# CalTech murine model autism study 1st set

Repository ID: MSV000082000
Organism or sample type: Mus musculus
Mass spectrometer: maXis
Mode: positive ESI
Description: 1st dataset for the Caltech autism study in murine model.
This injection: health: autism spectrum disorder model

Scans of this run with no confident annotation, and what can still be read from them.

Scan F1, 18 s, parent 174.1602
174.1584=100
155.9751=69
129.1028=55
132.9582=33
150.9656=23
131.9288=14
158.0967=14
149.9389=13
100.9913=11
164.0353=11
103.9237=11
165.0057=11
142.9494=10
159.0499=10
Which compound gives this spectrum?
Precursor loses C2H7N to 129.1028. No confident formula. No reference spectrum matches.

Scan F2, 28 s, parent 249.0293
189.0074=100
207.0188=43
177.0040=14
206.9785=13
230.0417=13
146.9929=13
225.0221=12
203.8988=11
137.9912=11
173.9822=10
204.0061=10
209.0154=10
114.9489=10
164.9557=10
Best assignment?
Precursor loses C2H2O to 207.0188, C2H4O2 to 189.0074. Tentative formulas, best first: C5H15O7P2+ (score 0.11, explains 47%). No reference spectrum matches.

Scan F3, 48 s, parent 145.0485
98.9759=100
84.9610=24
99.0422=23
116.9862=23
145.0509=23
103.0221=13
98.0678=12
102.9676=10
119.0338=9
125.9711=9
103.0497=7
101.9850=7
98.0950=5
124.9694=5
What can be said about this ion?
Precursor loses CH2O2 to 99.0422. No confident formula. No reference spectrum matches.

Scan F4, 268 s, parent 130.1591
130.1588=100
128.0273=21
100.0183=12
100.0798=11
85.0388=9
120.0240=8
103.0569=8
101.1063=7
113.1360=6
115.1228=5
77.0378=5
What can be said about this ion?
Best ion formula, uncertain: C8H20N+.

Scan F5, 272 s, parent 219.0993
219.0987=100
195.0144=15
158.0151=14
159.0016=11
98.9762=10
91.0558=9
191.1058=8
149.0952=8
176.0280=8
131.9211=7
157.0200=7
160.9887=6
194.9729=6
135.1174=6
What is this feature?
Best ion formula, uncertain: C11H16NaO3+. Another ion of the same compound would help confirm this.

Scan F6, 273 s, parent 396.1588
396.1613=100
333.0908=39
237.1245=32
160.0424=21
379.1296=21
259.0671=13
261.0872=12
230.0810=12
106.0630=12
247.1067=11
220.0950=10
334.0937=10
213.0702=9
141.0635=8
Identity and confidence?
Precursor loses NH3 to 379.1296. Tentative formulas, best first: C18H26N3O5S+ (score 0.74, explains 88%). Assuming C18H26N3O5S+: assigned ions: 379.1296 C18H23N2O5S+, 333.0908 C16H17N2O4S+, 261.0872 C13H13N2O4+, 247.1067 C13H15N2O3+, 237.1245 C9H21N2O3S+, 220.0950 C12H14NO3+, 213.0702 C17H9+, 160.0424 C6H10NO2S+. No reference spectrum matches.

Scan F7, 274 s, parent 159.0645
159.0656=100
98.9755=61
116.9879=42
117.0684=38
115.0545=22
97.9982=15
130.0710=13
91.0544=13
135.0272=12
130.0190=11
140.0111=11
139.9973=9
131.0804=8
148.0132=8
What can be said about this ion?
No confident formula. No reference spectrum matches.

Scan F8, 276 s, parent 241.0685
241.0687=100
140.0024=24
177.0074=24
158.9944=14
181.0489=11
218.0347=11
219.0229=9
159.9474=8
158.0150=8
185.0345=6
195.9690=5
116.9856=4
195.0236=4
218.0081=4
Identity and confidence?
Best ion formula, uncertain: C9H14NaO6+. This scan alone may not settle the call.

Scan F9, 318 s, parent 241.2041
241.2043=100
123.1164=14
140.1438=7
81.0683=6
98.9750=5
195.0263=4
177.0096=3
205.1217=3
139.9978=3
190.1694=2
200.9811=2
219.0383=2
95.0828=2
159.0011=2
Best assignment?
No confident formula. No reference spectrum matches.

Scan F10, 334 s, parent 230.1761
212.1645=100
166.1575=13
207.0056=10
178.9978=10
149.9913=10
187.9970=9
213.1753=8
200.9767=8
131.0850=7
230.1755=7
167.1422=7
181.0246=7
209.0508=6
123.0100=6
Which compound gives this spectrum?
Best ion formula, uncertain: C12H24NO3+.
Peaks:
230.1755 C12H24NO3+ (precursor)
212.1645 C12H22NO2+
167.1422 C11H19O+
166.1575 C11H20N+
131.0850 C10H11+

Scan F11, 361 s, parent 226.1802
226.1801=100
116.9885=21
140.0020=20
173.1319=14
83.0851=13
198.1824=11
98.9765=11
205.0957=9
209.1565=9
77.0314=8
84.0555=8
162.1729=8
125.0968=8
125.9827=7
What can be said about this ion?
Best ion formula, uncertain: C13H24NO2+.

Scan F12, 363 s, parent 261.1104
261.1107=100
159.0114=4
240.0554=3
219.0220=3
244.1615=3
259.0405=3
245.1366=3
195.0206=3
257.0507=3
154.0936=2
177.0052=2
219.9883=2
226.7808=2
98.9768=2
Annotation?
No confident formula. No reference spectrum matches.

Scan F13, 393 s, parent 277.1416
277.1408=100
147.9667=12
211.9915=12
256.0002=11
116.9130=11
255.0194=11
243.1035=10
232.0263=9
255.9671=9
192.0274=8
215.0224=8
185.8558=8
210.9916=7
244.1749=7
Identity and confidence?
Best ion formula, uncertain: C14H22NaO4+. Another ion of the same compound would help confirm this.

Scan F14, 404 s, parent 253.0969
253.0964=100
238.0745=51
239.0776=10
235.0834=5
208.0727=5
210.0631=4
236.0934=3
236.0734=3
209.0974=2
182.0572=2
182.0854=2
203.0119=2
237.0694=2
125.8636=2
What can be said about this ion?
Tentative formulas, best first: C15H13N2O2+ (score 0.58, explains 23%). The first would be C15H12N2O2 as [M+H]+. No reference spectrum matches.

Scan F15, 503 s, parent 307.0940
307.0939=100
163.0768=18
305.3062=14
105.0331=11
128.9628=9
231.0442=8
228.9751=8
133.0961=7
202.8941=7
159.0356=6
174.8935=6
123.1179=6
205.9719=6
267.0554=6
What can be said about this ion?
Best ion formula, uncertain: C17H16NaO4+.

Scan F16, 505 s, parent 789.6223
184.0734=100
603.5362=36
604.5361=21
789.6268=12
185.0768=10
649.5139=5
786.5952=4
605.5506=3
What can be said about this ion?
Tentatively the lipid PC 36:1 (C44H86NO8P, [M+H]+). The selected precursor is its M+1 isotope peak.

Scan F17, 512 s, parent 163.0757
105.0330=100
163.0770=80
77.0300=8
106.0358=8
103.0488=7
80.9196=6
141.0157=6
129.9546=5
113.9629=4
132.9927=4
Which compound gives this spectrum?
Tentative formulas, best first: C10H11O2+ (score 0.35, explains 34%). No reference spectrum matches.

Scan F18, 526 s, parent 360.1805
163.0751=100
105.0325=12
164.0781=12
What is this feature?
[M+NH4]+ of C20H22O5; best candidate, uncertain: Di(propylene glycol) dibenzoate, CC(COCC(C)OC(=O)c1ccccc1)OC(=O)c1ccccc1. Likely class: Benzene and substituted derivatives.
Possible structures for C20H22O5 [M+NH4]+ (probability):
Di(propylene glycol) dibenzoate, CC(COCC(C)OC(=O)c1ccccc1)OC(=O)c1ccccc1, p=0.63
2-(2-benzoyloxypropoxy)propyl benzoate, CC(COC(=O)c1ccccc1)OCC(C)OC(=O)c1ccccc1, p=0.14
2-(1-benzoyloxypropan-2-yloxy)propyl benzoate, CC(COC(=O)c1ccccc1)OC(C)COC(=O)c1ccccc1, p=0.06
3-(3-benzoyloxypropoxy)propyl benzoate, O=C(OCCCOCCCOC(=O)c1ccccc1)c1ccccc1, p=0.04
none of these, p=0.13
Peaks:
163.0751 C10H11O2+
105.0325 C7H5O+

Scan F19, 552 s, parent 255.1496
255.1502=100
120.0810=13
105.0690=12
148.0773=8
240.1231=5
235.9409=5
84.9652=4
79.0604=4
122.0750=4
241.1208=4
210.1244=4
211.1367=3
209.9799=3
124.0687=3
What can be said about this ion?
No confident formula. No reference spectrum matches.

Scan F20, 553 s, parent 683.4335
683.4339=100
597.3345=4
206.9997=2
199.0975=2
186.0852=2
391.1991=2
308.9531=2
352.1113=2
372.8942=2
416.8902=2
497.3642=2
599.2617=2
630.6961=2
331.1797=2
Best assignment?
Best ion formula, uncertain: C35H64NaO11+. Another ion of the same compound would help confirm this.

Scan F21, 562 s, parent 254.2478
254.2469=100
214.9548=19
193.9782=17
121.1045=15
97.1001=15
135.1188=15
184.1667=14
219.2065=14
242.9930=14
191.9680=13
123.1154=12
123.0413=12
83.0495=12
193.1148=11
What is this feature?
Best ion formula, uncertain: C16H32NO+. Some main peaks are unassigned, so the spectrum may be mixed.

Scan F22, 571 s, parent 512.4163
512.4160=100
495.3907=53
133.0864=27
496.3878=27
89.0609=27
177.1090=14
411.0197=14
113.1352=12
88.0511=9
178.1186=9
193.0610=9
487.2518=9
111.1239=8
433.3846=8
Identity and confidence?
Best ion formula, uncertain: C26H58NO8+. This scan alone may not settle the call.

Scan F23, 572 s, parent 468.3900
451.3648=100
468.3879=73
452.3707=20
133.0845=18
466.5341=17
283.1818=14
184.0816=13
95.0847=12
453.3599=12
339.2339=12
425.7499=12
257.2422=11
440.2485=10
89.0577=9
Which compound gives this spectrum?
Best ion formula, uncertain: C24H54NO7+. This spectrum alone may not be enough to confirm it.

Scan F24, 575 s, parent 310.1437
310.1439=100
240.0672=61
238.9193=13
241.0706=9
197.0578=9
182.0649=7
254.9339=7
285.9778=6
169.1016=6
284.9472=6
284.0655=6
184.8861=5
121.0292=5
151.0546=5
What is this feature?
Best ion formula, uncertain: C19H20NO3+. This scan alone may not settle the call.

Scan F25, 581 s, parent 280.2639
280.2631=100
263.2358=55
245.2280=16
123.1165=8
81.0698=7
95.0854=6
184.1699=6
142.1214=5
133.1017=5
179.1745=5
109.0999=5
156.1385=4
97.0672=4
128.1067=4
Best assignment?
Probably FA 18:2 amide, C18H33NO, as [M+H]+.
Peaks:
280.2631 C18H34NO+ (precursor)
263.2358 C18H31O+
184.1699 C11H22NO+
156.1385 C9H18NO+
142.1214 C8H16NO+
133.1017 C10H13+
128.1067 C7H14NO+
123.1165 C9H15+
109.0999 C8H13+
95.0854 C7H11+
81.0698 C6H9+

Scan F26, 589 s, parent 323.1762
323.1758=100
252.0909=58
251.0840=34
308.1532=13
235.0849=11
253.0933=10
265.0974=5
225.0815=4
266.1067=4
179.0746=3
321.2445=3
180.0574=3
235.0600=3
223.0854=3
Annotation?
The ion is C20H23N2O2+. This scan alone may not settle the call.

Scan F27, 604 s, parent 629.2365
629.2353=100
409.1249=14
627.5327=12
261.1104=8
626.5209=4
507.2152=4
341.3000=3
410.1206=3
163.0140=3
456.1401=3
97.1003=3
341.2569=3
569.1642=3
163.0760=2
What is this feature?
No confident formula. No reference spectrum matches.

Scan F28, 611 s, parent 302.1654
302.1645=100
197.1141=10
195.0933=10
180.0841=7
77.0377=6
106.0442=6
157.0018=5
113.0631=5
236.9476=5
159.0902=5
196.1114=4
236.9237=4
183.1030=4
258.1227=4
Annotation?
Best ion formula, uncertain: C20H20N3+.

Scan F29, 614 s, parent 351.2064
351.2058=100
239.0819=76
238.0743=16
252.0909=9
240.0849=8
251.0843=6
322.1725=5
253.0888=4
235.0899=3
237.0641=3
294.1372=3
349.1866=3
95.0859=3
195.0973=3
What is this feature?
Tentative formulas, best first: C22H27N2O2+ (score 0.87, explains 49%). The first would be C22H26N2O2 as [M+H]+. Assuming C22H27N2O2+: fragment formulas: 239.0819 C14H11N2O2+, 237.0641 C14H9N2O2+. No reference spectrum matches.
